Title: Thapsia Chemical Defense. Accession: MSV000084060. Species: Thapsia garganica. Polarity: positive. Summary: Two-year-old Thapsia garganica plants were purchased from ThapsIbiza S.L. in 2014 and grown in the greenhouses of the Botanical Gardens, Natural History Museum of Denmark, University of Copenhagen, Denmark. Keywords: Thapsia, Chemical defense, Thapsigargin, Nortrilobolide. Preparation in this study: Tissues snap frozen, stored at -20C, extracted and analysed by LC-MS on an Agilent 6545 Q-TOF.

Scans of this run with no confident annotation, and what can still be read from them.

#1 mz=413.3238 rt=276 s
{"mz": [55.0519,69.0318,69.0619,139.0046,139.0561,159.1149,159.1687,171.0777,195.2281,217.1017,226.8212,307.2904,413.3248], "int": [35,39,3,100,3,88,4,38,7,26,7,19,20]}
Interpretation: Ion formula probably C22H46NaO5+. A better scan would help confirm this.

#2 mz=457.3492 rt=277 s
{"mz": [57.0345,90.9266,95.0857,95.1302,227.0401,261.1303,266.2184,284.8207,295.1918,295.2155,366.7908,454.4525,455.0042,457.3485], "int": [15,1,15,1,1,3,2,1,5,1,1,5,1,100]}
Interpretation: Ion formula probably C24H50NaO6+. Another ion of the same compound would help confirm this.

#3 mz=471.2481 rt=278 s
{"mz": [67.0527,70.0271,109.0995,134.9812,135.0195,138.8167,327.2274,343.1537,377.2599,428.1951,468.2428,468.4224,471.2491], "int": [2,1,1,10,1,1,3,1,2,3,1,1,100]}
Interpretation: C22H41NaO7P+; most likely C22H41O7P as [M+Na]+. No structure assigned. A better scan would help confirm this.
Candidates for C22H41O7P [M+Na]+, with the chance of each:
- CCCCCC=CCC=CCCCCCCCC(=O)OCC(O)COP(=O)(O)OC (37%)
- CCCCCC=CCC=CCCCCCCCC(=O)OC(CO)COP(=O)(O)OC (in silico) (4%)
- something else (59%)
Peak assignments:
- 134.9812: CH5NaO4P+
- 471.2491: precursor

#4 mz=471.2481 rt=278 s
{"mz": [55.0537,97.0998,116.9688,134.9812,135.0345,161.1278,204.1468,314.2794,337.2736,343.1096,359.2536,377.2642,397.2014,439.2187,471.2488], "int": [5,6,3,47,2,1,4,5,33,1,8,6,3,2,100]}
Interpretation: Tentatively CCCCCC=CCC=CCCCCCCCC(=O)OCC(O)COP(=O)(O)OC or a related isomer (C22H41O7P, [M+Na]+).
Candidates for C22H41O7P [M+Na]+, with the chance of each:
- CCCCCC=CCC=CCCCCCCCC(=O)OCC(O)COP(=O)(O)OC (45%)
- CCCCCC=CCC=CCCCCCCCC(=O)OC(CO)COP(=O)(O)OC (in silico) (6%)
- something else (49%)
Peak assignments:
- 55.0537: C4H7+
- 97.0998: C7H13+
- 134.9812: CH5NaO4P+
- 337.2736: C21H37O3+ (CH4NaO4P lost)
- 359.2536: C21H36NaO3+ (CH5O4P lost)
- 377.2642: C21H38NaO4+ (CH3O3P lost)
- 471.2488: precursor

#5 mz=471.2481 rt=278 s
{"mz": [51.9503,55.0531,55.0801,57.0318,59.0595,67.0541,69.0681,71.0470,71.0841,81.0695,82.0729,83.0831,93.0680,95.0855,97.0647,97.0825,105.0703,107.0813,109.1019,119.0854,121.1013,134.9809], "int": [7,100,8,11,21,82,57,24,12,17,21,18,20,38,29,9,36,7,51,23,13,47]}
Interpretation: C22H41NaO7P+; most likely C22H41O7P as [M+Na]+. No structure assigned.
Candidates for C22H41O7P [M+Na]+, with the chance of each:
- CCCCCC=CCC=CCCCCCCCC(=O)OCC(O)COP(=O)(O)OC (30%)
- CCCCCC=CCC=CCCCCCCCC(=O)OC(CO)COP(=O)(O)OC (in silico) (3%)
- something else (67%)
Peak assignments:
- 55.0531: C4H7+
- 67.0541: C5H7+
- 71.0841: C5H11+
- 81.0695: C6H9+
- 95.0855: C7H11+
- 97.0647: C6H9O+
- 105.0703: C8H9+
- 109.1019: C8H13+
- 119.0854: C9H11+
- 121.1013: C9H13+
- 134.9809: CH5NaO4P+

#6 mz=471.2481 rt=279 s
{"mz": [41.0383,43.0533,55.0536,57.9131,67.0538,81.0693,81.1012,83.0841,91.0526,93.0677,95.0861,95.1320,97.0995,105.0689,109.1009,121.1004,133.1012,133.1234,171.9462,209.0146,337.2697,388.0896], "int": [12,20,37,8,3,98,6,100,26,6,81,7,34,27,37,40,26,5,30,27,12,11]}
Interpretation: C22H41NaO7P+; most likely C22H41O7P as [M+Na]+. No structure assigned. Class: Glycerophospholipids. A better scan would help confirm this.
Candidates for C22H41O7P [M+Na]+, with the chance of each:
- CCCCCC=CCC=CCCCCCCCC(=O)OCC(O)COP(=O)(O)OC (37%)
- CCCCCC=CCC=CCCCCCCCC(=O)OC(CO)COP(=O)(O)OC (in silico) (4%)
- something else (59%)
Peak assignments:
- 41.0383: C3H5+
- 43.0533: C3H7+
- 55.0536: C4H7+
- 81.0693: C6H9+
- 83.0841: C6H11+
- 95.0861: C7H11+
- 105.0689: C8H9+
- 109.1009: C8H13+
- 121.1004: C9H13+
- 133.1012: C10H13+
- 337.2697: C19H38NaO3+ (C3H3O4P lost)

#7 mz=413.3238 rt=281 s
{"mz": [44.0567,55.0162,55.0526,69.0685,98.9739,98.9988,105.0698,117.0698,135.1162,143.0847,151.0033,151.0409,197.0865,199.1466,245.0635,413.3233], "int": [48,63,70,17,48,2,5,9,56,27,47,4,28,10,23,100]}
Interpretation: Ion formula probably C22H46NaO5+. A better scan would help confirm this.

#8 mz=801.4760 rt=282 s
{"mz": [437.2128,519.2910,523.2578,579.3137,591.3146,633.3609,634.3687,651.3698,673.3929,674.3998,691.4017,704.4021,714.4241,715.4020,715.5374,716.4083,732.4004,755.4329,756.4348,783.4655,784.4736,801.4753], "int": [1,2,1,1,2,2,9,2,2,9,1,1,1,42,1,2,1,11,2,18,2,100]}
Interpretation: Losses from the precursor: H2O to 783.4655, C2H6O to 755.4329.

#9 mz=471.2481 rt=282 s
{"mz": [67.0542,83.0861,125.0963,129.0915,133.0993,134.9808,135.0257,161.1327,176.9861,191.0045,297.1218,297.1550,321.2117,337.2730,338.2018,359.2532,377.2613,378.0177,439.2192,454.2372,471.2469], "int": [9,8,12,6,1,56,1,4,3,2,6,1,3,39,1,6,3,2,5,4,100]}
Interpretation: Tentatively CCCCCC=CCC=CCCCCCCCC(=O)OCC(O)COP(=O)(O)OC or a related isomer (C22H41O7P, [M+Na]+).
Candidates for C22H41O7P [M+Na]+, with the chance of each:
- CCCCCC=CCC=CCCCCCCCC(=O)OCC(O)COP(=O)(O)OC (44%)
- CCCCCC=CCC=CCCCCCCCC(=O)OC(CO)COP(=O)(O)OC (in silico) (6%)
- something else (50%)
Peak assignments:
- 67.0542: C5H7+
- 83.0861: C6H11+
- 125.0963: C8H13O+
- 129.0915: C7H13O2+
- 134.9808: CH5NaO4P+
- 161.1327: C12H17+
- 297.1218: C13H23NaO4P+ (C9H18O3 lost)
- 337.2730: C21H37O3+ (CH4NaO4P lost)
- 359.2532: C21H36NaO3+ (CH5O4P lost)
- 439.2192: C21H37NaO6P+ (CH4O lost)
- 471.2469: precursor

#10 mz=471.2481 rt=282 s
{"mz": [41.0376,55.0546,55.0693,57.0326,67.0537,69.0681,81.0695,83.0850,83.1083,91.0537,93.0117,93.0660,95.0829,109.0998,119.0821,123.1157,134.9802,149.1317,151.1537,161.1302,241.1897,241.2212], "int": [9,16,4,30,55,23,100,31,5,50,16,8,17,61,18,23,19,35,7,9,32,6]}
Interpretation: C22H41NaO7P+; most likely C22H41O7P as [M+Na]+. No structure assigned.
Candidates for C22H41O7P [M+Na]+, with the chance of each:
- CCCCCC=CCC=CCCCCCCCC(=O)OCC(O)COP(=O)(O)OC (30%)
- CCCCCC=CCC=CCCCCCCCC(=O)OC(CO)COP(=O)(O)OC (in silico) (3%)
- something else (67%)
Peak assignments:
- 41.0376: C3H5+
- 55.0546: C4H7+
- 57.0326: C3H5O+
- 67.0537: C5H7+
- 81.0695: C6H9+
- 83.0850: C6H11+
- 91.0537: C7H7+
- 109.0998: C8H13+
- 123.1157: C9H15+
- 134.9802: CH5NaO4P+
- 149.1317: C11H17+

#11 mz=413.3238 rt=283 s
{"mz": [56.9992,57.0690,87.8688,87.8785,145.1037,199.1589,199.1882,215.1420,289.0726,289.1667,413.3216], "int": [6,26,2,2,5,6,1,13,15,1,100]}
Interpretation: Ion formula probably C22H46NaO5+. A better scan would help confirm this.

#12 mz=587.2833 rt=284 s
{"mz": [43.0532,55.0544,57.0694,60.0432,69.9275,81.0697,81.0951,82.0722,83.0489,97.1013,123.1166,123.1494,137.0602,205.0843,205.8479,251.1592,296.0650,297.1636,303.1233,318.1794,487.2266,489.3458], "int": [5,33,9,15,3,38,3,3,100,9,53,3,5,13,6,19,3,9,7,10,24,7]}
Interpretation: Ion formula probably C30H44NaO10+.
Peak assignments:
- 43.0532: C3H7+
- 55.0544: C4H7+
- 57.0694: C4H9+
- 81.0697: C6H9+
- 83.0489: C5H7O+
- 97.1013: C7H13+
- 123.1166: C9H15+
- 137.0602: C8H9O2+
- 251.1592: C13H24NaO3+
- 297.1636: C23H21+
- 303.1233: C17H19O5+
- 487.2266: C25H36NaO8+ (C5H8O2 lost)

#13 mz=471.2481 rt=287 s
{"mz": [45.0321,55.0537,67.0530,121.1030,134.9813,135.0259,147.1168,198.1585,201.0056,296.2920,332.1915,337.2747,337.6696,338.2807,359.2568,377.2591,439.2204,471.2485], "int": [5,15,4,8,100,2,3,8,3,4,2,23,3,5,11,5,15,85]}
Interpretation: Tentatively CCCCCC=CCC=CCCCCCCCC(=O)OCC(O)COP(=O)(O)OC or a related isomer (C22H41O7P, [M+Na]+).
Candidates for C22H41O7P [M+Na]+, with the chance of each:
- CCCCCC=CCC=CCCCCCCCC(=O)OCC(O)COP(=O)(O)OC (44%)
- CCCCCC=CCC=CCCCCCCCC(=O)OC(CO)COP(=O)(O)OC (in silico) (6%)
- something else (50%)
Peak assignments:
- 45.0321: C2H5O+
- 55.0537: C4H7+
- 67.0530: C5H7+
- 134.9813: CH5NaO4P+
- 337.2747: C21H37O3+ (CH4NaO4P lost)
- 359.2568: C21H36NaO3+ (CH5O4P lost)
- 439.2204: C21H37NaO6P+ (CH4O lost)
- 471.2485: precursor

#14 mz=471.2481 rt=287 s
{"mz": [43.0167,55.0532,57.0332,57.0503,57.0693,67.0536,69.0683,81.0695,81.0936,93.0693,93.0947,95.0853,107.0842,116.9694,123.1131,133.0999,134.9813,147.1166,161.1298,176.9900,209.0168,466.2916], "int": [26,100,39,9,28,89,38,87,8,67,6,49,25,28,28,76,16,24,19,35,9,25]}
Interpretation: C22H41NaO7P+; most likely C22H41O7P as [M+Na]+. No structure assigned. A better scan would help confirm this.
Candidates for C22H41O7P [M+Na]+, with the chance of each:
- CCCCCC=CCC=CCCCCCCCC(=O)OCC(O)COP(=O)(O)OC (37%)
- CCCCCC=CCC=CCCCCCCCC(=O)OC(CO)COP(=O)(O)OC (in silico) (4%)
- something else (59%)
Peak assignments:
- 43.0167: C2H3O+
- 55.0532: C4H7+
- 57.0332: C3H5O+
- 57.0693: C4H9+
- 67.0536: C5H7+
- 81.0695: C6H9+
- 93.0693: C7H9+
- 95.0853: C7H11+
- 107.0842: C8H11+
- 133.0999: C10H13+
- 134.9813: CH5NaO4P+
- 147.1166: C11H15+
- 209.0168: C4H11NaO6P+

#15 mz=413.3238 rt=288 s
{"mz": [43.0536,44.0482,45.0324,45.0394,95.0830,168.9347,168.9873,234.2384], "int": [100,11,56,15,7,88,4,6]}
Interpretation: Low-mass fragments fit 45.0324 C2H5O+, 44.0482 C2H6N+, 43.0536 C3H7+.

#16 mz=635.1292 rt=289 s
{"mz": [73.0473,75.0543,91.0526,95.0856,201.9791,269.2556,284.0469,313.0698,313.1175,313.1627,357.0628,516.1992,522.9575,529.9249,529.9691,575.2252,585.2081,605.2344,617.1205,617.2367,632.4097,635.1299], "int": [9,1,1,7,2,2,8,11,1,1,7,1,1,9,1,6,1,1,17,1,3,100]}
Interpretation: Low-mass fragments fit 95.0856 C7H11+, 75.0543 C2H7N2O+.

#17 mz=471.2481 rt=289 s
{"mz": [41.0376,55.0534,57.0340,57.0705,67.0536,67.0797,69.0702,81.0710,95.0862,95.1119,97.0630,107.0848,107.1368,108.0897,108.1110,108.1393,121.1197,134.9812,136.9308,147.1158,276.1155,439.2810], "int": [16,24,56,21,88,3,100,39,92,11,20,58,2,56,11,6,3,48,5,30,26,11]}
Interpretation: C22H41NaO7P+; most likely C22H41O7P as [M+Na]+. No structure assigned. A better scan would help confirm this.
Candidates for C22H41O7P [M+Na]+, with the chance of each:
- CCCCCC=CCC=CCCCCCCCC(=O)OCC(O)COP(=O)(O)OC (33%)
- CCCCCC=CCC=CCCCCCCCC(=O)OC(CO)COP(=O)(O)OC (in silico) (4%)
- something else (63%)
Peak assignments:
- 41.0376: C3H5+
- 55.0534: C4H7+
- 57.0340: C3H5O+
- 57.0705: C4H9+
- 67.0536: C5H7+
- 69.0702: C5H9+
- 95.0862: C7H11+
- 97.0630: C4H10NaO+
- 107.0848: C8H11+
- 134.9812: CH5NaO4P+
- 147.1158: C11H15+

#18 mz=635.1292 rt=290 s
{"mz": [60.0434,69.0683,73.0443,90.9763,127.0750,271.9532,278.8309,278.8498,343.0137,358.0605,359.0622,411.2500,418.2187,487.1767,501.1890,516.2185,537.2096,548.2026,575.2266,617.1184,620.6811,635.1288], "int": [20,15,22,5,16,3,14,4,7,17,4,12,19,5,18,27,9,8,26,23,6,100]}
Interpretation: Losses from the precursor: H2O to 617.1184. Low-mass fragments fit 60.0434 C2H6NO+.

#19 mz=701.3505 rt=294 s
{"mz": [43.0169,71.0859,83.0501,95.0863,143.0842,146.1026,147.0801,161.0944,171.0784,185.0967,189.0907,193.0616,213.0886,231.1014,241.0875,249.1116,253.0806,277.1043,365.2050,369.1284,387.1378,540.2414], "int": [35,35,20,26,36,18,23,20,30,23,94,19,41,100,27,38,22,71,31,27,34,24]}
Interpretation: Ion formula probably C36H54NaO12+. A better scan would help confirm this.
Peak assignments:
- 43.0169: C2H3O+
- 71.0859: C5H11+
- 95.0863: C7H11+
- 143.0842: C11H11+
- 147.0801: C10H11O+
- 161.0944: C11H13O+
- 171.0784: C10H12NaO+
- 185.0967: C13H13O+
- 189.0907: C12H13O2+
- 193.0616: C12H10NaO+
- 231.1014: C14H15O3+
- 249.1116: C14H17O4+
- 365.2050: C22H30NaO3+
- 387.1378: C19H24NaO7+

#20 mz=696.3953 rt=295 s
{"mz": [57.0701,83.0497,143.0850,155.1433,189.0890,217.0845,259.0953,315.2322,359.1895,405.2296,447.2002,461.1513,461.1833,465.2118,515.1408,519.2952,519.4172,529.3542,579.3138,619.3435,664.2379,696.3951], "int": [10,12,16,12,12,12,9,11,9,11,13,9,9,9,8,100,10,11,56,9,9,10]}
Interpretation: Tentatively CC=C(C)C(=O)OC1C(C)=C2C(C1OC(=O)CCCCCCC)C(C)(OC(=O)CCC)CC(OC(=O)CCC)C1(O)C2OC(=O)C1(C)O or a related isomer (C36H54O12, [M+NH4]+).
Candidates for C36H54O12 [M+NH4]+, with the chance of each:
- CC=C(C)C(=O)OC1C(C)=C2C(C1OC(=O)CCCCCCC)C(C)(OC(=O)CCC)CC(OC(=O)CCC)C1(O)C2OC(=O)C1(C)O (8%)
- CC=C(C)C(=O)OC1C(C)=C2C(C1OC(=O)CCCCCCCCC)C(C)(OC(C)=O)CC(OC(=O)CCC)C1(O)C2OC(=O)C1(C)O (in silico) (5%)
- CC=C(C)C(=O)OC1C(C)=C2C(C1OC(=O)CCCCC(C)CC)C(C)(OC(C)=O)CC(OC(=O)C(C)CC)C1(O)C2OC(=O)C1(C)O (3%)
- something else (84%)
Peak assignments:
- 57.0701: C4H9+
- 83.0497: C5H7O+
- 143.0850: C11H11+
- 155.1433: C10H19O+
- 189.0890: C12H13O2+
- 217.0845: C13H13O3+
- 259.0953: C15H15O4+
- 315.2322: C21H31O2+
- 359.1895: C14H31O10+
- 447.2002: C24H31O8+
- 465.2118: C24H33O9+
- 519.2952: C29H43O8+ (C7H15NO4 lost)
- 579.3138: C31H47O10+ (C5H11NO2 lost)
- 619.3435: C34H51O10+ (C2H7NO2 lost)
- 696.3951: precursor

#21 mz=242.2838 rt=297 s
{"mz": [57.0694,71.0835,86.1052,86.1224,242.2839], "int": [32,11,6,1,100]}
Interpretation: Ion formula C16H36N+; adduct and structure open. A better scan would help confirm this.
Peak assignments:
- 57.0694: C4H9+ (C12H27N lost)
- 242.2839: precursor

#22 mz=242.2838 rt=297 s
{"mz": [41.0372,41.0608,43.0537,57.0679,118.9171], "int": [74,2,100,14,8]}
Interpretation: Ion formula C16H36N+; adduct and structure open. A better scan would help confirm this.
Peak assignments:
- 43.0537: C3H7+ (C13H29N lost)
